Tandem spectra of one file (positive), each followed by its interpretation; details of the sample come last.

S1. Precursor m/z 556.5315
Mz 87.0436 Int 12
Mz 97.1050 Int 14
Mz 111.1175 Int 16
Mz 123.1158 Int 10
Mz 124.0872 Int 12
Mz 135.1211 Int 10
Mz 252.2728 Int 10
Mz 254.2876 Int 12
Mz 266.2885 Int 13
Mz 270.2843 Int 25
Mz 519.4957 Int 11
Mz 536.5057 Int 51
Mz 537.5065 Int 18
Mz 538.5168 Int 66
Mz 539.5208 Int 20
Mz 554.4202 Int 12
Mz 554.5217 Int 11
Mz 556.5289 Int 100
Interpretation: Ion formula C34H70NO4+; adduct and structure open. A better scan would help confirm this. tR 9.4 min.

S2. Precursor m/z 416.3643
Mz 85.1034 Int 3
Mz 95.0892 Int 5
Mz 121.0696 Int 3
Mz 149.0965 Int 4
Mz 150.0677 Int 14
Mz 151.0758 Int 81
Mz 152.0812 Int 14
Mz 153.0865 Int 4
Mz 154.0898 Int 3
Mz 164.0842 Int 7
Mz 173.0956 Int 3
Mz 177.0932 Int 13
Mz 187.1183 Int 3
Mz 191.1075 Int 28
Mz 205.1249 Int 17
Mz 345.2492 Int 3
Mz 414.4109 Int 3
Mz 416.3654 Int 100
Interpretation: Formula candidates: C26H46N3O+, score 0.13. tR 9.4 min.

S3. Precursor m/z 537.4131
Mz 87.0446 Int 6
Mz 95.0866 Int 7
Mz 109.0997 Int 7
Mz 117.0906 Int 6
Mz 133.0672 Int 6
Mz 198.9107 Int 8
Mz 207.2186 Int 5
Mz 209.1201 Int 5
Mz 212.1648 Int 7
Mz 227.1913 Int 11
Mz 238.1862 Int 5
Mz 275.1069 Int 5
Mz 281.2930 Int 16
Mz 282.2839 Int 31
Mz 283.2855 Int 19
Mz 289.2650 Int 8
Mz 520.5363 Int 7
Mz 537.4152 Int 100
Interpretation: Ion formula probably C30H58NaO6+. Another ion of the same compound would help confirm this. tR 9.3 min.

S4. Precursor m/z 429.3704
Mz 83.0858 Int 8 (C6H11+)
Mz 85.1013 Int 8 (C6H13+)
Mz 149.1003 Int 10
Mz 163.1131 Int 11 (C11H15O+)
Mz 165.0912 Int 58 (C10H13O2+)
Mz 166.0973 Int 10
Mz 167.0732 Int 16
Mz 168.0760 Int 8
Mz 176.0890 Int 6
Mz 177.0936 Int 12
Mz 205.1247 Int 17 (C13H17O2+)
Mz 233.1648 Int 9
Mz 234.1754 Int 8
Mz 317.2513 Int 7 (C21H33O2+)
Mz 411.3611 Int 8 (C29H47O+ (loss of H2O))
Mz 427.3000 Int 13
Mz 427.3647 Int 14
Mz 429.3713 Int 100 (C29H49O2+ precursor)
Interpretation: Ion formula C29H49O2+; adduct and structure open. A better scan would help confirm this. tR 9.3 min.

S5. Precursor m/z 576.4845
Mz 199.1712 Int 4 (C12H23O2+)
Mz 227.2016 Int 100 (C14H27O2+)
Mz 228.2039 Int 11
Mz 229.1989 Int 4
Mz 255.2328 Int 10 (C16H31O2+)
Mz 257.2296 Int 5
Mz 273.2339 Int 2
Mz 275.2398 Int 8 (C19H31O+)
Mz 283.2659 Int 8 (C18H35O2+)
Mz 559.4759 Int 2
Mz 573.3459 Int 2
Mz 576.4814 Int 5 (C32H66NO7+ precursor)
Interpretation: Tentatively CCCCCCCCCCCC(=O)OCCOCCOCCOCCOC(=O)CCCCCCCCCCC or a related isomer (C32H62O7, [M+NH4]+). Likely class: Glycerolipids. tR 9.2 min.
Structure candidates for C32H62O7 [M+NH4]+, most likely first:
  CCCCCCCCCCCC(=O)OCCOCCOCCOCCOC(=O)CCCCCCCCCCC 0.62
  something else 0.38

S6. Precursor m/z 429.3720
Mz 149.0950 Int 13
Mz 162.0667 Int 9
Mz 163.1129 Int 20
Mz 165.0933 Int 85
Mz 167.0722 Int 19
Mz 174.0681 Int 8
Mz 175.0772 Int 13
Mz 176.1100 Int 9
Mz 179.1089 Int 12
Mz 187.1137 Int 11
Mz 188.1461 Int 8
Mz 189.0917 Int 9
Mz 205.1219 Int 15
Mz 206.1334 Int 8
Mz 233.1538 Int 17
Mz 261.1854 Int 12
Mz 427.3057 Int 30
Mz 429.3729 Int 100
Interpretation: Ion formula C29H49O2+; adduct and structure open. tR 9.3 min.

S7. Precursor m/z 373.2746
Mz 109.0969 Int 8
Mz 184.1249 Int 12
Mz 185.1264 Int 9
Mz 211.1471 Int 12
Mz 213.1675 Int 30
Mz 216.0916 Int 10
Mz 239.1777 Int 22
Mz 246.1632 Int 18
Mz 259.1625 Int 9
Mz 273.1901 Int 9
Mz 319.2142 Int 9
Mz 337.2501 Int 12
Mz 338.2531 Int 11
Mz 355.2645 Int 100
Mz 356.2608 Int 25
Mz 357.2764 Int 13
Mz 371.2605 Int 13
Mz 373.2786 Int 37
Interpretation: Ion formula C24H37O3+; adduct and structure open. tR 9.5 min.

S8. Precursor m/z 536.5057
Mz 87.0463 Int 7
Mz 159.1175 Int 7 (C12H15+)
Mz 233.2438 Int 9
Mz 236.2421 Int 16
Mz 256.2702 Int 18
Mz 262.2540 Int 36 (C18H32N+)
Mz 280.1878 Int 8
Mz 280.2718 Int 15
Mz 282.2826 Int 100 (C18H36NO+)
Mz 299.0694 Int 8
Mz 299.3007 Int 11
Mz 356.0747 Int 12
Mz 404.2578 Int 10
Mz 487.5053 Int 9
Mz 507.2804 Int 7
Mz 518.4859 Int 44
Mz 519.4825 Int 10 (C34H63O3+ (loss of NH3))
Mz 534.4894 Int 17
Interpretation: Ion C34H66NO3+, likely [M+H]+ of C34H65NO3; structure open. tR 9.4 min.

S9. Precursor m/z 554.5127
Mz 83.0836 Int 7
Mz 97.1006 Int 5 (C7H13+)
Mz 247.2396 Int 6
Mz 252.2712 Int 29 (C17H34N+)
Mz 264.2711 Int 100 (C18H34N+)
Mz 265.2742 Int 39
Mz 282.2421 Int 5 (C17H32NO2+)
Mz 282.2818 Int 15 (C18H36NO+)
Mz 284.2953 Int 10 (C18H38NO+)
Mz 300.2888 Int 5
Mz 312.2629 Int 5
Mz 330.2568 Int 7
Mz 506.4976 Int 4 (C33H64NO2+ (loss of CH4O2))
Mz 518.4894 Int 17
Mz 536.5058 Int 60 (C34H66NO3+ (loss of H2O))
Mz 537.5094 Int 26
Mz 538.5161 Int 20
Mz 539.5227 Int 8
Interpretation: Ion C34H68NO4+, likely [M+H]+ of C34H67NO4; structure open. A better scan would help confirm this. tR 9.5 min.

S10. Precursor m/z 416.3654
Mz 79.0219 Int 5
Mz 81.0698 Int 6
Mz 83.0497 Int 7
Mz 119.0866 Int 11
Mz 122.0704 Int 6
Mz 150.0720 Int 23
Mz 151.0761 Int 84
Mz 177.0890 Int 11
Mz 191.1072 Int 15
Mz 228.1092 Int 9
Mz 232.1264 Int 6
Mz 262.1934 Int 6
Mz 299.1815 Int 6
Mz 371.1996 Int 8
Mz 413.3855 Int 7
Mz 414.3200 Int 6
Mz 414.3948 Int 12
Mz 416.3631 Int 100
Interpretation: Fragments with one fitting formula: 119.0866 C9H11+, 81.0698 C6H9+. tR 9.4 min.

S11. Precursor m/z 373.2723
Mz 107.0884 Int 8
Mz 145.1029 Int 6 (C11H13+)
Mz 157.1055 Int 7
Mz 179.1160 Int 8
Mz 197.1320 Int 7 (C15H17+)
Mz 199.1457 Int 9
Mz 224.1559 Int 7
Mz 237.1642 Int 9
Mz 239.1862 Int 12
Mz 241.1876 Int 7
Mz 285.0135 Int 6
Mz 340.2319 Int 10
Mz 355.2626 Int 100 (C24H35O2+ (loss of H2O))
Mz 356.2690 Int 16
Mz 357.0678 Int 6
Mz 371.2441 Int 6
Mz 371.3355 Int 6
Mz 373.2678 Int 11
Interpretation: Ion formula C24H37O3+; adduct and structure open. A better scan would help confirm this. tR 9.4 min.

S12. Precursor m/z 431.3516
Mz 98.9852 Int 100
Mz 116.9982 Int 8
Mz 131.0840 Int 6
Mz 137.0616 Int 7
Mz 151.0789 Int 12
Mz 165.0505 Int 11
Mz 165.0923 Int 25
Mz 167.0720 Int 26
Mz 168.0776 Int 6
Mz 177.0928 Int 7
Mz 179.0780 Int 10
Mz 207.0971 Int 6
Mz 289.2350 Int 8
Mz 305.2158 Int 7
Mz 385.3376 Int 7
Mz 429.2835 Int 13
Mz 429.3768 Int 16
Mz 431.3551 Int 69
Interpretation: Ion formula probably C28H47O3+. A better scan would help confirm this. Some main peaks are unassigned, so the spectrum may be mixed. tR 9.2 min.

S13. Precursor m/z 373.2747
Mz 81.0721 Int 6
Mz 149.1255 Int 6
Mz 155.0607 Int 5
Mz 161.1296 Int 6
Mz 172.1217 Int 5
Mz 175.1496 Int 5 (C13H19+)
Mz 213.1639 Int 12 (C16H21+)
Mz 215.1809 Int 6 (C16H23+)
Mz 227.1835 Int 5
Mz 239.1747 Int 11
Mz 245.1560 Int 15 (C16H21O2+)
Mz 254.2146 Int 5
Mz 273.1866 Int 10 (C18H25O2+)
Mz 337.2535 Int 7 (C24H33O+ (loss of 2 H2O))
Mz 355.2632 Int 100 (C24H35O2+ (loss of H2O))
Mz 356.2739 Int 24 (C24H36O2+•)
Mz 357.2692 Int 6
Mz 373.2780 Int 30 (C24H37O3+ precursor)
Interpretation: Ion C24H37O3+, likely [M+H]+ of C24H36O3; structure open. Likely class: Steroids and steroid derivatives. tR 9.4 min.

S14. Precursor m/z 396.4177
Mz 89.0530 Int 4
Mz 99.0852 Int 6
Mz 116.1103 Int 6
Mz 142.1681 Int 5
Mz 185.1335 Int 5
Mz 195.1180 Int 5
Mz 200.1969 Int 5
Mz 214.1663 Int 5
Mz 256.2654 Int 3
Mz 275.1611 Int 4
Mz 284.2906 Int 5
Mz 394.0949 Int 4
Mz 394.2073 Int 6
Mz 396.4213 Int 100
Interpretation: Ion formula probably C26H54NO+. A better scan would help confirm this. tR 9.4 min.

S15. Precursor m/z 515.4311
Mz 101.0577 Int 5
Mz 123.0792 Int 6
Mz 131.0854 Int 6 (C10H11+)
Mz 186.1255 Int 6
Mz 199.1641 Int 7
Mz 219.1706 Int 5
Mz 227.1687 Int 6
Mz 227.2024 Int 100 (C14H27O2+)
Mz 228.2063 Int 13
Mz 245.2148 Int 5
Mz 255.2349 Int 17 (C16H31O2+)
Mz 283.2669 Int 12
Mz 341.2048 Int 5
Mz 383.3477 Int 5
Mz 486.4604 Int 5
Mz 494.3753 Int 5
Mz 497.3489 Int 6
Mz 513.0425 Int 5
Interpretation: Ion formula probably C30H59O6+. tR 9.3 min.
Structure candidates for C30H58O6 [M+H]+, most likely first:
  2-[2-(2-dodecanoyloxyethoxy)ethoxy]ethyl dodecanoate, CCCCCCCCCCCC(=O)OCCOCCOCCOC(=O)CCCCCCCCCCC 0.19
  something else 0.81

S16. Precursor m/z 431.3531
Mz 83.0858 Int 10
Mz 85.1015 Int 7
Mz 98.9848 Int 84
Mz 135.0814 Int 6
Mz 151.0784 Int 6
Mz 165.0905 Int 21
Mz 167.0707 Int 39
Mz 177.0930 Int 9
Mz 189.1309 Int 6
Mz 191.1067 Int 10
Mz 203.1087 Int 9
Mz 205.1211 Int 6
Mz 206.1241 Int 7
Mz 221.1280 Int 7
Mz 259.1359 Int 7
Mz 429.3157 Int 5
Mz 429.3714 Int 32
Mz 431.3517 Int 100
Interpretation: Ion formula probably C28H47O3+. A better scan would help confirm this. tR 9.2 min.

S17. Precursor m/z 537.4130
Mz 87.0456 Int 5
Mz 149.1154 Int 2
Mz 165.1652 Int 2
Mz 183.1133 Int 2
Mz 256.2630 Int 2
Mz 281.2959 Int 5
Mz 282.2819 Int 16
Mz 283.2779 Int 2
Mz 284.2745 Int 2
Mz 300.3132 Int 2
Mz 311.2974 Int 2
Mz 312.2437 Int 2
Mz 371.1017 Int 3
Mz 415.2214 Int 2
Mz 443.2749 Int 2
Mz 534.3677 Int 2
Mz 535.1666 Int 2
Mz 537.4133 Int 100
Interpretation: Ion formula probably C30H58NaO6+. Another ion of the same compound would help confirm this. tR 9.3 min.

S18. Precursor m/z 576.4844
Mz 117.0929 Int 2
Mz 175.1411 Int 3
Mz 199.1691 Int 3
Mz 227.2018 Int 100 (C14H27O2+)
Mz 228.2061 Int 18
Mz 229.2051 Int 4
Mz 255.2325 Int 7 (C16H31O2+)
Mz 257.2286 Int 5 (C19H29+)
Mz 265.2500 Int 3
Mz 273.2234 Int 3
Mz 367.3632 Int 3
Mz 555.5161 Int 2
Mz 576.4808 Int 8 (C32H66NO7+ precursor)
Interpretation: Tentatively CCCCCCCCCCCC(=O)OCCOCCOCCOCCOC(=O)CCCCCCCCCCC or a related isomer (C32H62O7, [M+NH4]+). Likely class: Glycerolipids. tR 9.2 min.
Structure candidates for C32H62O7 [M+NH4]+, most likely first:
  CCCCCCCCCCCC(=O)OCCOCCOCCOCCOC(=O)CCCCCCCCCCC 0.62
  something else 0.38

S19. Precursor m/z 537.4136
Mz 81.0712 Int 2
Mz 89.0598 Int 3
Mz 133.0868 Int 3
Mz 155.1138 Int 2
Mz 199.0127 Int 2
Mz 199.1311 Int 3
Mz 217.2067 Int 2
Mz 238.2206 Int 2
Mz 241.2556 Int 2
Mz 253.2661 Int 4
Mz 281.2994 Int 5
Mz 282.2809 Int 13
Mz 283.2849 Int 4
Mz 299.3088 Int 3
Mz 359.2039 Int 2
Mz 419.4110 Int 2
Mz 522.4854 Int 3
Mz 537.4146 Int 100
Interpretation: Ion formula probably C30H58NaO6+. Another ion of the same compound would help confirm this. tR 9.3 min.

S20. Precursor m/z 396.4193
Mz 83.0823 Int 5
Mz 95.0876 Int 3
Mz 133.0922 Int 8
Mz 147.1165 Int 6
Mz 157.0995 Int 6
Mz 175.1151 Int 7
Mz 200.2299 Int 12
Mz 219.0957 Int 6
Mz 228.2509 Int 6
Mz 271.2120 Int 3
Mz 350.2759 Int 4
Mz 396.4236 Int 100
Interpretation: Ion formula probably C26H54NO+. A better scan would help confirm this. tR 9.4 min.

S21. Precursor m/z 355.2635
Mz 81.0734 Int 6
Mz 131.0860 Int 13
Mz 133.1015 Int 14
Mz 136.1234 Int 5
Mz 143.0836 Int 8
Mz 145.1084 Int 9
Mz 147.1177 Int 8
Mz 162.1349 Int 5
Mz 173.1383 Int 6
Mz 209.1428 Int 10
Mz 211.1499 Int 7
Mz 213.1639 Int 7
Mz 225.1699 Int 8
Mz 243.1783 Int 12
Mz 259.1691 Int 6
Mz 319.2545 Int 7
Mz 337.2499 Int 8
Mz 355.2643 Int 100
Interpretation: Ion formula C24H35O2+; adduct and structure open. tR 9.4 min.

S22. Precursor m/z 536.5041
Mz 87.0426 Int 9
Mz 101.0692 Int 7
Mz 177.1129 Int 8
Mz 183.2055 Int 6
Mz 198.2248 Int 6
Mz 229.1703 Int 6
Mz 236.2423 Int 6
Mz 252.2634 Int 11
Mz 264.2680 Int 18 (C18H34N+)
Mz 279.2433 Int 12
Mz 281.2935 Int 11
Mz 282.2810 Int 100 (C18H36NO+)
Mz 283.2823 Int 9
Mz 299.3128 Int 29
Mz 300.2577 Int 7
Mz 311.2855 Int 7
Mz 518.4970 Int 10 (C34H64NO2+ (loss of H2O))
Mz 533.3729 Int 7
Interpretation: Ion C34H66NO3+, likely [M+H]+ of C34H65NO3; structure open. tR 9.5 min.

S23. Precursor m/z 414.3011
Mz 98.1007 Int 7
Mz 125.1355 Int 7
Mz 135.0815 Int 8 (C9H11O+)
Mz 143.0520 Int 9
Mz 147.0459 Int 7 (C9H7O2+)
Mz 149.0967 Int 21 (C10H13O+)
Mz 150.0679 Int 7
Mz 151.0772 Int 100 (C9H11O2+)
Mz 161.1071 Int 6
Mz 163.0781 Int 7
Mz 191.1153 Int 21
Mz 199.1432 Int 7
Mz 201.1651 Int 12 (C15H21+)
Mz 303.2249 Int 6
Mz 319.2386 Int 7
Mz 340.2631 Int 12 (C23H34NO+ (loss of C3H6O2))
Mz 396.2782 Int 8
Mz 414.2989 Int 42 (C26H40NO3+ precursor)
Interpretation: Ion formula probably C26H40NO3+. tR 9.5 min.
Structure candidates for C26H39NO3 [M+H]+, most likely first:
  COc1ccc(CNCCC(CCC(C)C)c2ccc(OC(C)C)cc2)cc1OC 0.21
  something else 0.79

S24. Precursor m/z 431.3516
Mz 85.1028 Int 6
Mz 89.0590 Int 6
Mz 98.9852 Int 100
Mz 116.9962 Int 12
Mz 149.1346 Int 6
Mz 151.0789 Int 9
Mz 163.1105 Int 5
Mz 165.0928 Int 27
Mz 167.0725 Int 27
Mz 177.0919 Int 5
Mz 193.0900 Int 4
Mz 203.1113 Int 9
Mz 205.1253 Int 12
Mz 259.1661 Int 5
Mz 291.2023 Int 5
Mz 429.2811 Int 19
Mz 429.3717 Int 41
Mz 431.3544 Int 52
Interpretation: Ion formula probably C28H47O3+. A better scan would help confirm this. Some main peaks are unassigned, so the spectrum may be mixed. tR 9.3 min.

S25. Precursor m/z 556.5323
Mz 124.0872 Int 7
Mz 171.1408 Int 3
Mz 227.2030 Int 100 (C14H27O2+)
Mz 228.2105 Int 5
Mz 255.2303 Int 6
Mz 270.2845 Int 5
Mz 277.2937 Int 3
Mz 279.2325 Int 3
Mz 283.2638 Int 13 (C18H35O2+)
Mz 288.3109 Int 3
Mz 296.2669 Int 4
Mz 297.2622 Int 2
Mz 298.2887 Int 3
Mz 375.4166 Int 3
Mz 520.5148 Int 5 (C34H66NO2+ (loss of 2 H2O))
Mz 538.5179 Int 12 (C34H68NO3+ (loss of H2O))
Mz 554.4269 Int 2
Mz 556.5274 Int 20 (C34H70NO4+ precursor)
Interpretation: A weak lead: Cer 34:0;O3, C34H69NO4, [M+H]+. tR 9.3 min.

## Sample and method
Species: Homo sapiens
MS platform: maXis impact HD
Preparation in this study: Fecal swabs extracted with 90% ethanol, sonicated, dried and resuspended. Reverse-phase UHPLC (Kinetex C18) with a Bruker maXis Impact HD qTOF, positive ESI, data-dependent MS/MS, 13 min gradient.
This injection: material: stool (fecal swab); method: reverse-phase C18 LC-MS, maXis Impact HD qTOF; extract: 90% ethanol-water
Study: American Gut Phase 1 - Metabolomics
